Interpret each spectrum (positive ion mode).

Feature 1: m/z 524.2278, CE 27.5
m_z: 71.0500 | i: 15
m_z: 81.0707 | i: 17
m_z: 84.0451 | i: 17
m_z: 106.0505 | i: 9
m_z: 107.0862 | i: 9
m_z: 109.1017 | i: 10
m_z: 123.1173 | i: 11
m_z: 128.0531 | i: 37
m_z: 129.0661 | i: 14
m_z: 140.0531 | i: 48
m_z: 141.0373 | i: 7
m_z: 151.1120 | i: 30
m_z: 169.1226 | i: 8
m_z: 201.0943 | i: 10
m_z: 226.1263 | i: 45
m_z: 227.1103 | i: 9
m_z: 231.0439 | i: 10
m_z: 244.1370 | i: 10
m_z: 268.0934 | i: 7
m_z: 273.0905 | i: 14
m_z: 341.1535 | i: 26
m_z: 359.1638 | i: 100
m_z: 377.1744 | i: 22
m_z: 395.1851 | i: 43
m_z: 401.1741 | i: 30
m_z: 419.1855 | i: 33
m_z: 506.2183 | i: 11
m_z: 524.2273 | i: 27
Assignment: Ion formula probably C29H34NO8+.

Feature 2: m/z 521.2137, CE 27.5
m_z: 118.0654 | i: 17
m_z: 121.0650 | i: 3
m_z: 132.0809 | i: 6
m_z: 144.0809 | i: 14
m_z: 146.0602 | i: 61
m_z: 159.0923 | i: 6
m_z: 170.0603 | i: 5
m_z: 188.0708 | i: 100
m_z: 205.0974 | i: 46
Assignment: Tentative formulas, best first: C25H33N2O10+, score 0.51. If C25H33N2O10+: assigned ions: 205.0974 C11H13N2O2+, 188.0708 C11H10NO2+, 170.0603 C11H8NO+, 159.0923 C10H11N2+, 146.0602 C9H8NO+, 144.0809 C10H10N+, 132.0809 C9H10N+, 118.0654 C8H8N+. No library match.

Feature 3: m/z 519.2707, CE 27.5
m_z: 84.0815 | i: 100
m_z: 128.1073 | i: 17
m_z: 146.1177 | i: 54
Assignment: Tentative formulas, best first: C27H39N2O8+, score 0.55. If C27H39N2O8+: assigned ions: 146.1177 C7H16NO2+, 128.1073 C7H14NO+, 84.0815 C5H10N+. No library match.

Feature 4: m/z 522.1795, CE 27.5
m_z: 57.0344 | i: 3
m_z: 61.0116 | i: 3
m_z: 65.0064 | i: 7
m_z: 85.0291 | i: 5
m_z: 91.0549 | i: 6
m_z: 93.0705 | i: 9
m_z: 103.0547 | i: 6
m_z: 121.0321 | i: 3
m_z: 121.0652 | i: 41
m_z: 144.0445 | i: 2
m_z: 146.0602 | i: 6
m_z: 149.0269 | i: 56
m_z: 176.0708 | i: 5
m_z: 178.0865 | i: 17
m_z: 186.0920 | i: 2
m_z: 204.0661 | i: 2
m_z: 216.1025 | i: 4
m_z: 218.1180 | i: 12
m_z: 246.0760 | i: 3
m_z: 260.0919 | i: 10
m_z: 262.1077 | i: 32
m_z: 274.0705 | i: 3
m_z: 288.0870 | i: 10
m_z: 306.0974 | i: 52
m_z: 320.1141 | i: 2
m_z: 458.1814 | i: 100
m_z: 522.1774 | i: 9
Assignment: Tentative formulas, best first: C25H32NO9S+, score 0.76. If C25H32NO9S+: main product ions: 458.1814 C24H28NO8+, 306.0974 C15H16NO6+, 288.0870 C15H14NO5+, 262.1077 C14H16NO4+, 260.0919 C14H14NO4+, 218.1180 C13H16NO2+, 178.0865 C10H12NO2+, 176.0708 C10H10NO2+, 149.0269 C5H9O3S+, 146.0602 C9H8NO+, 121.0652 C8H9O+, 103.0547 C8H7+, 93.0705 C7H9+, 91.0549 C7H7+, 85.0291 C4H5O2+, 65.0064 CH5OS+. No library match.

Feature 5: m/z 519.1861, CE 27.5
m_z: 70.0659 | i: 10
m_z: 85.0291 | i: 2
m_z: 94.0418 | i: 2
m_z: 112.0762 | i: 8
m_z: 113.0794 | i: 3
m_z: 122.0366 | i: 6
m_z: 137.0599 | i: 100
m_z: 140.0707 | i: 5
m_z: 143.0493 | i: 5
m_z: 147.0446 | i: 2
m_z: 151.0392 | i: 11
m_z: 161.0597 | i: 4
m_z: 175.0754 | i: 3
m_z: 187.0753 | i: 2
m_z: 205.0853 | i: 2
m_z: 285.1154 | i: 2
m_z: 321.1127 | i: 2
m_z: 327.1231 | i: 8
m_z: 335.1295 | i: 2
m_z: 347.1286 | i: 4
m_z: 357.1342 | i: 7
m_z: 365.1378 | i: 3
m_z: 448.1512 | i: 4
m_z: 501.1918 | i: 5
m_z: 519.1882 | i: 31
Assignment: Tentatively 8-Hydroxypinoresinol 4'-glucoside, COc1cc(C2OCC3C(c4ccc(OC5OC(CO)C(O)C(O)C5O)c(OC)c4)OCC23O)ccc1O or a related isomer (C26H32O12, [M+H-H2O]+).
Structure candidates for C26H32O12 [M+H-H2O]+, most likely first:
- 1-Hydroxypinoresinol 1-O-glucoside, COc1cc(C2OCC3(OC4OC(CO)C(O)C(O)C4O)C(c4ccc(O)c(OC)c4)OCC23)ccc1O, p=0.07
- 8-Hydroxypinoresinol 4'-glucoside, COc1cc(C2OCC3C(c4ccc(OC5OC(CO)C(O)C(O)C5O)c(OC)c4)OCC23O)ccc1O, p=0.06
- not listed, p=0.87
Annotated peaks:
- 137.0599 C8H9O2+
- 143.0493 C10H7O+
- 151.0392 C8H7O3+
- 327.1231 C19H19O5+
- 357.1342 C20H21O6+
- 519.1882 precursor

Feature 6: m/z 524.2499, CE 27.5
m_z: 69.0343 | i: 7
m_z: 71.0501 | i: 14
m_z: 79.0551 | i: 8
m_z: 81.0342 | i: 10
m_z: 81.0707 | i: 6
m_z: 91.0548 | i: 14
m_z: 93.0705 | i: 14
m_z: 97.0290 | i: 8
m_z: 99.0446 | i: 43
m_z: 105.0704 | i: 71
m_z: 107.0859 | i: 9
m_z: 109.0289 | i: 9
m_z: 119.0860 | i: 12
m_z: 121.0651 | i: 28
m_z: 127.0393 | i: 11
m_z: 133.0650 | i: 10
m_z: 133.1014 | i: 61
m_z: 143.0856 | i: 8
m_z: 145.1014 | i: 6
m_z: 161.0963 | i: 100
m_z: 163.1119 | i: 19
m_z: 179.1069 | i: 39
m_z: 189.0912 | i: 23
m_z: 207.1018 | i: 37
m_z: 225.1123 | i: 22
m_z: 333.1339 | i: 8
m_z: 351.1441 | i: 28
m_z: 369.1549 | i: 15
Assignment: Ion formula probably C26H38NO10+.
Annotated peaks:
- 69.0343 C4H5O+
- 71.0501 C4H7O+
- 79.0551 C6H7+
- 81.0342 C5H5O+
- 81.0707 C6H9+
- 91.0548 C7H7+
- 93.0705 C7H9+
- 97.0290 C5H5O2+
- 99.0446 C5H7O2+
- 105.0704 C8H9+
- 107.0859 C8H11+
- 109.0289 C6H5O2+
- 119.0860 C9H11+
- 121.0651 C8H9O+
- 127.0393 C6H7O3+
- 133.0650 C9H9O+
- 133.1014 C10H13+
- 143.0856 C11H11+
- 145.1014 C11H13+
- 161.0963 C11H13O+
- 163.1119 C11H15O+
- 179.1069 C11H15O2+
- 189.0912 C12H13O2+
- 207.1018 C12H15O3+
- 225.1123 C12H17O4+
- 333.1339 C18H21O6+
- 351.1441 C18H23O7+
- 369.1549 C18H25O8+

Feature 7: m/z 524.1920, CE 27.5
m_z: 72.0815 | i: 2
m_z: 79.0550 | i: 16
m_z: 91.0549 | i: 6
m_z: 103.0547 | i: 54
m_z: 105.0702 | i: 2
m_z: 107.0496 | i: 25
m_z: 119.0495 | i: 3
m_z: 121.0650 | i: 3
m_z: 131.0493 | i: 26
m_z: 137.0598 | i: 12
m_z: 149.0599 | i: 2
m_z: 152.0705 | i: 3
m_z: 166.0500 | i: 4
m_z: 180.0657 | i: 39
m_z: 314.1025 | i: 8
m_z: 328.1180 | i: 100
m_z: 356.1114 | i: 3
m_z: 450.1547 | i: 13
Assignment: Ion C28H30NO9+, likely [M+H]+ of C28H29NO9; structure open.
Annotated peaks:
- 79.0550 C6H7+
- 91.0549 C7H7+
- 103.0547 C8H7+
- 107.0496 C7H7O+
- 131.0493 C9H7O+
- 137.0598 C8H9O2+
- 166.0500 C8H8NO3+
- 180.0657 C9H10NO3+
- 314.1025 C17H16NO5+
- 328.1180 C18H18NO5+
- 450.1547 C25H24NO7+ loss of C3H6O2

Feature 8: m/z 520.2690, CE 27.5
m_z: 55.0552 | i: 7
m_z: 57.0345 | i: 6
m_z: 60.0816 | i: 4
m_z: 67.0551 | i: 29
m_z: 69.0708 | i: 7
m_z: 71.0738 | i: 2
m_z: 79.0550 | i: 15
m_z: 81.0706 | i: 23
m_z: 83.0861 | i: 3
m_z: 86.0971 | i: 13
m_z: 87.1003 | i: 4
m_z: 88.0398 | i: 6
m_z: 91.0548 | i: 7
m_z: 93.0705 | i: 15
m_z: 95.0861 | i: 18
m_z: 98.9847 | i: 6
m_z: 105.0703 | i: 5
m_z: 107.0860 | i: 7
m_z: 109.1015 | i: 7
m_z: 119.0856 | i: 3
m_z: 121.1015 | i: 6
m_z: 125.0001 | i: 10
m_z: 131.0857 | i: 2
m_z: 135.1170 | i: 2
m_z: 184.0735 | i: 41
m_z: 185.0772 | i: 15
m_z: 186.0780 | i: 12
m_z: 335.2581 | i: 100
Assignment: Tentatively the lipid LPS 18:3 (C24H42NO9P, [M+H]+).
Annotated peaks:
- 55.0552 C4H7+
- 57.0345 C3H5O+
- 67.0551 C5H7+
- 69.0708 C5H9+
- 79.0550 C6H7+
- 81.0706 C6H9+
- 86.0971 C5H12N+
- 88.0398 C3H6NO2+
- 91.0548 C7H7+
- 93.0705 C7H9+
- 95.0861 C7H11+
- 98.9847 H4O4P+
- 105.0703 C8H9+
- 107.0860 C8H11+
- 109.1015 C8H13+
- 121.1015 C9H13+
- 125.0001 C2H6O4P+
- 184.0735 C5H15NO4P+
- 335.2581 C21H35O3+

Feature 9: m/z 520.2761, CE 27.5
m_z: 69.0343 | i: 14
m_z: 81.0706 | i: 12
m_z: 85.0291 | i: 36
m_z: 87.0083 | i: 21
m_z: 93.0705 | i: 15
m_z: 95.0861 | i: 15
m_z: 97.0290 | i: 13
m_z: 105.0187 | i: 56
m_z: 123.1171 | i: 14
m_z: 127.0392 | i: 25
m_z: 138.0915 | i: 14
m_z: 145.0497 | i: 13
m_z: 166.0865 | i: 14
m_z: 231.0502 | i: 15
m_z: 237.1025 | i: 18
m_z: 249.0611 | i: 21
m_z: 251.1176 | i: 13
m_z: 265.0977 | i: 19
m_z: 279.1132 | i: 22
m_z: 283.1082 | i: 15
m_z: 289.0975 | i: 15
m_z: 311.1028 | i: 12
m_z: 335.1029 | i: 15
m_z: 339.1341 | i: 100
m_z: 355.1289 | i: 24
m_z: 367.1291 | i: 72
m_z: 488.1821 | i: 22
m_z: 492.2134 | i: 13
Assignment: Ion formula probably C24H42NO11+. The call may need more than this one scan.

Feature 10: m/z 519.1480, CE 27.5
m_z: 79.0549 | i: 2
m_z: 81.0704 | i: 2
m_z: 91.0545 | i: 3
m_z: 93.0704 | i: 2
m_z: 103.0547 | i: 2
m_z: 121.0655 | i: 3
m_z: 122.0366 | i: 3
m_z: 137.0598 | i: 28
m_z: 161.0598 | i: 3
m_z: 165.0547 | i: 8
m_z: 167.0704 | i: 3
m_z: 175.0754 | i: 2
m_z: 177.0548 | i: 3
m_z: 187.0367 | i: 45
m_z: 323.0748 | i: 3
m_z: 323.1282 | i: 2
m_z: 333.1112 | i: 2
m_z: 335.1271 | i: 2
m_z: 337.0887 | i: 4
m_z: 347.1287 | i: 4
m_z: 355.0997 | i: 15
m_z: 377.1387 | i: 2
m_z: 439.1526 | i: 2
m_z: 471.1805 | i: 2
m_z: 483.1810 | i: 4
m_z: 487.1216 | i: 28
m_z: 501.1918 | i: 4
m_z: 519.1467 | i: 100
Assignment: Ion formula probably C23H28NaO12+.
Annotated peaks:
- 79.0549 C6H7+
- 81.0704 C6H9+
- 91.0545 C7H7+
- 103.0547 C8H7+
- 121.0655 C8H9O+
- 137.0598 C8H9O2+
- 161.0598 C10H9O2+
- 165.0547 C9H9O3+
- 167.0704 C9H11O3+
- 177.0548 C10H9O3+
- 187.0367 C9H8NaO3+
- 323.0748 C13H16NaO8+
- 323.1282 C20H19O4+
- 335.1271 C19H20NaO4+
- 347.1287 C22H19O4+
- 355.0997 C14H20NaO9+
- 487.1216 C22H24NaO11+ loss of CH4O
- 519.1467 precursor

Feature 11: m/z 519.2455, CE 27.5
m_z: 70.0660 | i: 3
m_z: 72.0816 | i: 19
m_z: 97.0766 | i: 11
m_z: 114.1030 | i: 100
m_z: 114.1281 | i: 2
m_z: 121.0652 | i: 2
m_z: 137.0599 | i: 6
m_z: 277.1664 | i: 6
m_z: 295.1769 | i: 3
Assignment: Low-mass fragments fit 114.1030 C5H12N3+, 97.0766 C5H9N2+. Tentative formulas, best first: C25H35N4O8+, score 0.15. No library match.

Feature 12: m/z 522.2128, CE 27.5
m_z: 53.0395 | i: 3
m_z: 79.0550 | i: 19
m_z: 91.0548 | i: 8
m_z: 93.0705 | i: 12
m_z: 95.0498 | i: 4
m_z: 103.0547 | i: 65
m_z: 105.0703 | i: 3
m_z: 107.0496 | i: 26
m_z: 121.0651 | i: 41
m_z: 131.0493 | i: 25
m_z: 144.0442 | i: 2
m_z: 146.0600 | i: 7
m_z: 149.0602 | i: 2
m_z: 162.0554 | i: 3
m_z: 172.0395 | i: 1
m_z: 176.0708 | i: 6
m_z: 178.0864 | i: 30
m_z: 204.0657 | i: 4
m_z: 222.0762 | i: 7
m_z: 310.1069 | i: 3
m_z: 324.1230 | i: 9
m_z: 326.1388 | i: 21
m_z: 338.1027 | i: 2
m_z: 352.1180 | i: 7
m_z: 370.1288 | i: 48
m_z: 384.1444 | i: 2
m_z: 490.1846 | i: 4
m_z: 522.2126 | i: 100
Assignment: Ion formula probably C29H32NO8+.
Annotated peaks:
- 53.0395 C4H5+
- 79.0550 C6H7+
- 91.0548 C7H7+
- 93.0705 C7H9+
- 95.0498 C6H7O+
- 103.0547 C8H7+
- 105.0703 C8H9+
- 107.0496 C7H7O+
- 121.0651 C8H9O+
- 131.0493 C9H7O+
- 146.0600 C9H8NO+
- 162.0554 C9H8NO2+
- 176.0708 C10H10NO2+
- 178.0864 C10H12NO2+
- 204.0657 C11H10NO3+
- 222.0762 C11H12NO4+
- 324.1230 C19H18NO4+
- 326.1388 C19H20NO4+
- 352.1180 C20H18NO5+
- 370.1288 C20H20NO6+
- 522.2126 precursor

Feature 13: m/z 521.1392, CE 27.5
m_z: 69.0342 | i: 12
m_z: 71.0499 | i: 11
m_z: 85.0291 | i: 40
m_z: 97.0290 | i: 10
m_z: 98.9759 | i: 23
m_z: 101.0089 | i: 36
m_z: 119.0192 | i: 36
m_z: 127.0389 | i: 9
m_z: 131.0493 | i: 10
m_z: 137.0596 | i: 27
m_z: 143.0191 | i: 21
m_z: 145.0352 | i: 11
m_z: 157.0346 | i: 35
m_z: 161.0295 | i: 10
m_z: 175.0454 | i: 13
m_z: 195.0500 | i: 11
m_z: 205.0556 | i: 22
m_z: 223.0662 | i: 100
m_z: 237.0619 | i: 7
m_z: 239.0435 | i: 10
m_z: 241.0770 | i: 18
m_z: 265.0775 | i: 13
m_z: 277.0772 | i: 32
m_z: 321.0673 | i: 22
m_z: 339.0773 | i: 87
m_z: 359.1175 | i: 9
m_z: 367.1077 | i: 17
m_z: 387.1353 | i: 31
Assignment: Low-mass fragments fit 127.0389 C6H7O3+, 97.0290 C5H5O2+, 85.0291 C4H5O2+, 71.0499 C4H7O+, 69.0342 C4H5O+. Formula: undetermined. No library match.

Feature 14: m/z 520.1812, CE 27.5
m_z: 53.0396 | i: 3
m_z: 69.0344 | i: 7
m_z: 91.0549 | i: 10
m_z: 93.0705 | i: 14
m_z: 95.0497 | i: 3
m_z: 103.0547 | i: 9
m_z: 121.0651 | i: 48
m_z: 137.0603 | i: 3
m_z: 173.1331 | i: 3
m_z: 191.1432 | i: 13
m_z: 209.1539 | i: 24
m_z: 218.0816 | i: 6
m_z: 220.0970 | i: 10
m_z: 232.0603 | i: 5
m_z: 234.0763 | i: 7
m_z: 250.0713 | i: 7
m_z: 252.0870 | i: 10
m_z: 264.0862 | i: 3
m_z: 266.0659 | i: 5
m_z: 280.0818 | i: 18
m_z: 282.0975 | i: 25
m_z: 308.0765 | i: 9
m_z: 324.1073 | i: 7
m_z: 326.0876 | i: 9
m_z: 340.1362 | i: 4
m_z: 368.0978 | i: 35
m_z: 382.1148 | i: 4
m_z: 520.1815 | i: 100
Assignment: Ion formula probably C25H30NO11+.
Annotated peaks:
- 53.0396 C4H5+
- 69.0344 C4H5O+
- 91.0549 C7H7+
- 93.0705 C7H9+
- 95.0497 C6H7O+
- 103.0547 C8H7+
- 121.0651 C8H9O+
- 137.0603 C8H9O2+
- 173.1331 C13H17+
- 191.1432 C13H19O+
- 209.1539 C13H21O2+
- 218.0816 C12H12NO3+
- 220.0970 C12H14NO3+
- 232.0603 C12H10NO4+
- 234.0763 C12H12NO4+
- 250.0713 C12H12NO5+
- 252.0870 C12H14NO5+
- 266.0659 C12H12NO6+
- 280.0818 C13H14NO6+
- 282.0975 C13H16NO6+
- 308.0765 C14H14NO7+
- 326.0876 C14H16NO8+
- 368.0978 C16H18NO9+
- 382.1148 C17H20NO9+
- 520.1815 precursor

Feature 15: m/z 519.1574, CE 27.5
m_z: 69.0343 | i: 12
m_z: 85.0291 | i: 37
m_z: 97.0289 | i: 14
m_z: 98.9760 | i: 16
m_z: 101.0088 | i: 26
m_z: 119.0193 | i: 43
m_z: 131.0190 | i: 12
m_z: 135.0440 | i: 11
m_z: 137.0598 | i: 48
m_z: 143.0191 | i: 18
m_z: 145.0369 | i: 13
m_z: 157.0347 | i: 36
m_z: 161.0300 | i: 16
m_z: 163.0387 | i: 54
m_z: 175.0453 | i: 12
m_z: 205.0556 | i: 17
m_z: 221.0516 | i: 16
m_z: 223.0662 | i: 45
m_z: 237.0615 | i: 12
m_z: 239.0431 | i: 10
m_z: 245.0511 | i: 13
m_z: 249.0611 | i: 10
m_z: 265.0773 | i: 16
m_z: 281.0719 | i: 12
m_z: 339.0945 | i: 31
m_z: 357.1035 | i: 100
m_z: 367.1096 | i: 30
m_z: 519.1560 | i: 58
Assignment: Precursor loses C6H12O6 to 339.0945. Low-mass fragments fit 97.0289 C5H5O2+, 85.0291 C4H5O2+. Formula: undetermined. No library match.

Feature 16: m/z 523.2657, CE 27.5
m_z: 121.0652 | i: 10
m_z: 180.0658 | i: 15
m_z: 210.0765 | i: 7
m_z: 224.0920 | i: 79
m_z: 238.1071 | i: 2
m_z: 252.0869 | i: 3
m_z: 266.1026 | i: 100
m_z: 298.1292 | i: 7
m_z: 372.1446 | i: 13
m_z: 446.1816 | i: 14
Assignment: Ion formula probably C26H39N2O9+.
Annotated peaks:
- 121.0652 C8H9O+
- 180.0658 C9H10NO3+
- 210.0765 C10H12NO4+
- 224.0920 C11H14NO4+
- 266.1026 C13H16NO5+
- 298.1292 C14H20NO6+
- 446.1816 C23H28NO8+ loss of C3H11NO

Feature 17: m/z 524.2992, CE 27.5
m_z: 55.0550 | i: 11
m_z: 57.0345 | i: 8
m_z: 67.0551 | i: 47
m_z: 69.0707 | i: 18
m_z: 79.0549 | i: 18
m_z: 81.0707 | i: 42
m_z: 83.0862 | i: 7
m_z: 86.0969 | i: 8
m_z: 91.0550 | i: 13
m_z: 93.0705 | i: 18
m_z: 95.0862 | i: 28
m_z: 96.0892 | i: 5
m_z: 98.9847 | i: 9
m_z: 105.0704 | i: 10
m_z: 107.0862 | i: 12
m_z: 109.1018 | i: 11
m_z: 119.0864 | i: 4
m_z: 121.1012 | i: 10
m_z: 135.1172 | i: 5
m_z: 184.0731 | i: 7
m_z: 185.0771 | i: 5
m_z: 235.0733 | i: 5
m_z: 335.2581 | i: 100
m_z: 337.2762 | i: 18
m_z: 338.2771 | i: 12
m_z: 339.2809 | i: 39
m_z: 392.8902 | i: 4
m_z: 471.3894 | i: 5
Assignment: Low-mass fragments fit 121.1012 C9H13+, 109.1018 C8H13+, 107.0862 C8H11+, 105.0704 C8H9+, 95.0862 C7H11+, 93.0705 C7H9+, 91.0550 C7H7+, 86.0969 C5H12N+, 83.0862 C6H11+, 79.0549 C6H7+. Formula: undetermined. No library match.

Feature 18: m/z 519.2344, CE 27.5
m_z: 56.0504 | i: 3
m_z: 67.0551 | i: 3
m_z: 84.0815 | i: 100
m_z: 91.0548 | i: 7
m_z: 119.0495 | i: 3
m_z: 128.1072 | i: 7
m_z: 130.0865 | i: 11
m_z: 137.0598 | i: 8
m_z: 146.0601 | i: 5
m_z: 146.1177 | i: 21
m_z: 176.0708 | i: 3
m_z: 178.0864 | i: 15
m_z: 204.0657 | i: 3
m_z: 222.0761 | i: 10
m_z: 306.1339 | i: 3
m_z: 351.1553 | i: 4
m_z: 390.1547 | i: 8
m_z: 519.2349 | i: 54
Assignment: Ion formula probably C26H35N2O9+. Likely class: Carboxylic acids and derivatives.
Annotated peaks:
- 84.0815 C5H10N+
- 91.0548 C7H7+
- 128.1072 C7H14NO+
- 130.0865 C6H12NO2+
- 137.0598 C8H9O2+
- 146.0601 C9H8NO+
- 146.1177 C7H16NO2+
- 178.0864 C10H12NO2+
- 222.0761 C11H12NO4+
- 351.1553 C17H23N2O6+
- 390.1547 C20H24NO7+
- 519.2349 precursor

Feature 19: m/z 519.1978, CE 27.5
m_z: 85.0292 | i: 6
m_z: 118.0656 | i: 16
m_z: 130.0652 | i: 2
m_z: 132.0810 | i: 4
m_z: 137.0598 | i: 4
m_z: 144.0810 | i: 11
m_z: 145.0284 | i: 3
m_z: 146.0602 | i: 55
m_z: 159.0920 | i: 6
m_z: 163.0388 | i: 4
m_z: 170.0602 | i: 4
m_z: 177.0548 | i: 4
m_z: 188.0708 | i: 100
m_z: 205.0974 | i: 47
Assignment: Tentative formulas, best first: C25H31N2O10+, score 0.57. If C25H31N2O10+: fragments: 205.0974 C11H13N2O2+, 188.0708 C11H10NO2+, 170.0602 C11H8NO+, 163.0388 C9H7O3+, 159.0920 C10H11N2+, 146.0602 C9H8NO+, 144.0810 C10H10N+, 137.0598 C8H9O2+, 132.0810 C9H10N+, 118.0656 C8H8N+, 85.0292 C4H5O2+. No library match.

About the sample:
Study organism: Osmanthus fragrans
Mass spectrometer: Q Exactive
Title: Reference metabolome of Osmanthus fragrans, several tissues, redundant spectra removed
